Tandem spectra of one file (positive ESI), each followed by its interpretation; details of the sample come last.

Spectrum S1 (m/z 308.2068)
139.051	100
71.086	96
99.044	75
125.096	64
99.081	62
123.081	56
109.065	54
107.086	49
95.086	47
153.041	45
C14H30NO6+; most likely C14H26O6 as [M+NH4]+. No structure assigned. This scan alone may not settle the call. Retention time: 2.9 min.
Assigned peaks: 71.086: C5H11+ | 95.086: C7H11+ | 99.044: C5H7O2+ | 99.081: C6H11O+ | 107.086: C8H11+ | 109.065: C7H9O+ | 123.081: C8H11O+ | 125.096: C8H13O+

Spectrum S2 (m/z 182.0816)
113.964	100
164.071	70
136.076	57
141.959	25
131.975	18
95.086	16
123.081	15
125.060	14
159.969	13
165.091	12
C9H12NO3+; most likely C9H11NO3 as [M+H]+. No structure assigned. Retention time: 2.9 min.
Assigned peaks: 95.086: C7H11+ loss of C2HNO3 | 123.081: C8H11O+ loss of CHNO2 | 125.060: C7H9O2+ loss of C2H3NO | 136.076: C8H10NO+ loss of CH2O2 | 164.071: C9H10NO2+ loss of H2O

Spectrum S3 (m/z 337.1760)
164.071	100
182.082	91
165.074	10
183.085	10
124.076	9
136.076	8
C17H25N2O5+; most likely C17H24N2O5 as [M+H]+. No structure assigned. This scan alone may not settle the call. Retention time: 2.9 min.
Assigned peaks: 124.076: C7H10NO+ | 136.076: C8H10NO+ | 164.071: C9H10NO2+ | 182.082: C9H12NO3+

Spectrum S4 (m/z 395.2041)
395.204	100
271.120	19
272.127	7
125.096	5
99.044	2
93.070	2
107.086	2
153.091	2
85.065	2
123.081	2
The ion is C19H32NaO7+. This ion alone may not settle the call. Retention time: 3.0 min.

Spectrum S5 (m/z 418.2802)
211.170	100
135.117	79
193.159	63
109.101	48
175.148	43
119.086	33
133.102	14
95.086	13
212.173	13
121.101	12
C21H40NO7+; most likely C21H36O7 as [M+NH4]+. No structure assigned. Retention time: 3.0 min.
Assigned peaks: 95.086: C7H11+ | 109.101: C8H13+ | 119.086: C9H11+ | 121.101: C9H13+ | 133.102: C10H13+ | 135.117: C10H15+ | 175.148: C13H19+ | 193.159: C13H21O+ | 211.170: C13H23O2+

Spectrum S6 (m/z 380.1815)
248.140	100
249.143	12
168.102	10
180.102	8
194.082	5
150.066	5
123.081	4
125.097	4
[M+H]+ of C18H25N3O6; best candidate, uncertain: CCCCCC(=O)Cc1cnc2ccn(C3OC(CO)C(O)C3O)c(=O)n12. Retention time: 3.0 min.
Assigned peaks: 123.081: C8H11O+ | 125.097: C8H13O+ | 150.066: C7H8N3O+ | 168.102: C9H14NO2+ | 180.102: C10H14NO2+ | 194.082: C10H12NO3+ | 248.140: C13H18N3O2+
Structure candidates for C18H25N3O6 [M+H]+, most likely first: CCCCCC(=O)Cc1cnc2ccn(C3OC(CO)C(O)C3O)c(=O)n12 (70%) | not listed (30%)

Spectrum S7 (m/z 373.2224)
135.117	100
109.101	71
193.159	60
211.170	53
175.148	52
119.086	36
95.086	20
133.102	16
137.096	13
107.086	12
C19H33O7+; most likely C19H32O7 as [M+H]+. No structure assigned. Retention time: 3.0 min.
Assigned peaks: 95.086: C7H11+ | 107.086: C8H11+ | 109.101: C8H13+ | 119.086: C9H11+ | 133.102: C10H13+ | 135.117: C10H15+ | 137.096: C9H13O+ | 175.148: C13H19+ | 193.159: C13H21O+ | 211.170: C13H23O2+
Structure candidates for C19H32O7 [M+H]+, most likely first: CC1=CC(=O)CC(C)(C)C1CCC(C)OC1OC(CO)C(O)C(O)C1O (12%) | not listed (88%)

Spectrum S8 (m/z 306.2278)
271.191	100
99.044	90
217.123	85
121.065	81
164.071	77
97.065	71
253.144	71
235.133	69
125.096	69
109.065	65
Best ion formula, uncertain: C15H32NO5+. This ion alone may not settle the call. Retention time: 3.0 min.
Assigned peaks: 97.065: C6H9O+ | 99.044: C5H7O2+ | 109.065: C7H9O+ | 121.065: C8H9O+ | 125.096: C8H13O+ | 271.191: C15H27O4+ loss of H2O + NH3

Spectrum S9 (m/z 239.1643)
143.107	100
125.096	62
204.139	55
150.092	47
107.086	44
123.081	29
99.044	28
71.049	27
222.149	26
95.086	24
By mass alone: 143.107 C8H15O2+, 125.096 C8H13O+, 123.081 C8H11O+, 107.086 C8H11+, 99.044 C5H7O2+, 95.086 C7H11+, 71.049 C4H7O+. Retention time: 3.0 min.

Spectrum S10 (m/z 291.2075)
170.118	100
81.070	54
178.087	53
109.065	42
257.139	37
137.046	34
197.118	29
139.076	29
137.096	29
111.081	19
Best ion formula, uncertain: C17H27N2O2+. This scan alone may not settle the call. Retention time: 3.1 min.
Assigned peaks: 81.070: C6H9+ | 109.065: C7H9O+ | 111.081: C7H11O+ | 137.096: C9H13O+ | 139.076: C8H11O2+ | 170.118: C9H16NO2+ | 178.087: C10H12NO2+

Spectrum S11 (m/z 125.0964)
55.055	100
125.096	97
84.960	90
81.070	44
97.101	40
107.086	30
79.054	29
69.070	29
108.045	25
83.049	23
C8H13O+; most likely C8H12O as [M+H]+. No structure assigned. Retention time: 3.1 min.
Assigned peaks: 55.055: C4H7+ loss of C4H6O | 69.070: C5H9+ loss of C3H4O | 79.054: C6H7+ loss of C2H6O | 81.070: C6H9+ loss of C2H4O | 83.049: C5H7O+ loss of C3H6 | 97.101: C7H13+ loss of CO | 107.086: C8H11+ loss of H2O | 125.096: C8H13O+ precursor

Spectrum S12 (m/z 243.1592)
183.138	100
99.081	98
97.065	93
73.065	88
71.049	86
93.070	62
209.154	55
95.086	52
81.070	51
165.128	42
C13H23O4+; most likely C13H22O4 as [M+H]+. No structure assigned. Retention time: 3.1 min.
Assigned peaks: 71.049: C4H7O+ | 73.065: C4H9O+ | 81.070: C6H9+ | 93.070: C7H9+ | 95.086: C7H11+ | 97.065: C6H9O+ | 99.081: C6H11O+ | 165.128: C11H17O+ loss of C2H6O3 | 183.138: C11H19O2+ loss of C2H4O2

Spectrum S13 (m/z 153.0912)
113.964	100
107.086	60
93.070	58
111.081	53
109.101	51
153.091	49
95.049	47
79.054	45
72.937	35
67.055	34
The ion is C9H13O2+. Retention time: 3.1 min.
Assigned peaks: 67.055: C5H7+ loss of C4H6O2 | 79.054: C6H7+ loss of C3H6O2 | 93.070: C7H9+ loss of C2H4O2 | 95.049: C6H7O+ loss of C3H6O | 107.086: C8H11+ loss of CH2O2 | 109.101: C8H13+ loss of CO2 | 111.081: C7H11O+ loss of C2H2O | 153.091: C9H13O2+ precursor

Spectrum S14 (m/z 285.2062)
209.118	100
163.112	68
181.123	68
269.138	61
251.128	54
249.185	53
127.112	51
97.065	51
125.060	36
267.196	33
Neutral losses: H2O to 267.196, 2 H2O to 249.185. By mass alone: 127.112 C8H15O+, 125.060 C7H9O2+, 97.065 C6H9O+. Retention time: 3.1 min.

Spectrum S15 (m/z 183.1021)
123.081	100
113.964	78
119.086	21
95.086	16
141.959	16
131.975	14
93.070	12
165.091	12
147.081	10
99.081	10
C10H15O3+; most likely C10H14O3 as [M+H]+. No structure assigned. Retention time: 3.1 min.
Assigned peaks: 93.070: C7H9+ loss of C3H6O3 | 95.086: C7H11+ loss of C3H4O3 | 99.081: C6H11O+ loss of C4H4O2 | 119.086: C9H11+ loss of CH2O2 + H2O | 123.081: C8H11O+ loss of C2H4O2 | 147.081: C10H11O+ loss of 2 H2O | 165.091: C10H13O2+ loss of H2O

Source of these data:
Species: Homo sapiens
Instrument: Q Exactive
Study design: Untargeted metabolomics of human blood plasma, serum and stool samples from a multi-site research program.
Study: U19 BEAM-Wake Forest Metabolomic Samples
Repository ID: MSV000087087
